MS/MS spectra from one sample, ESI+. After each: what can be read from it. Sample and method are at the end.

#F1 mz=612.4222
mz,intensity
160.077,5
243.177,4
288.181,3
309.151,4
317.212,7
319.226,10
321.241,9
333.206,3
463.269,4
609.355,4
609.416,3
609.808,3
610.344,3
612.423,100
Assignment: Tentatively CC(=O)NC1C(OC2CCC3(C)C(=CCC4C3CCC3(C)C(C(C)CCCC(C)C)CCC43)C2)OC(CO)C(O)C1O (C35H59NO6, [M+Na]+). This ion alone may not settle the call. (p = 0.61). tR 10.8 min.
Peak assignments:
  m/z 160.077 C10H10NO+
  m/z 243.177 C17H23O+
  m/z 612.423 C35H59NNaO6+ precursor

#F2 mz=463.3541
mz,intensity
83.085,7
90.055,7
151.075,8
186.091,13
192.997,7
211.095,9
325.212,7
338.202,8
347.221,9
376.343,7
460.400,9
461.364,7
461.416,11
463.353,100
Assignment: Low-mass fragments fit 90.055 C3H8NO2+, 83.085 C6H11+. Formula: undetermined. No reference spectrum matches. tR 11.4 min.

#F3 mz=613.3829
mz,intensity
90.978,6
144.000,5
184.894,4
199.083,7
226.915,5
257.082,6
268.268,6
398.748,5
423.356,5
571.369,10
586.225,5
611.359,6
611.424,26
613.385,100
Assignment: Mass differences fit C2H2O to 571.369. Formula: undetermined. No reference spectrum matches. tR 12.2 min.

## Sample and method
Organism: Mus musculus
Acquired on: maXis
Study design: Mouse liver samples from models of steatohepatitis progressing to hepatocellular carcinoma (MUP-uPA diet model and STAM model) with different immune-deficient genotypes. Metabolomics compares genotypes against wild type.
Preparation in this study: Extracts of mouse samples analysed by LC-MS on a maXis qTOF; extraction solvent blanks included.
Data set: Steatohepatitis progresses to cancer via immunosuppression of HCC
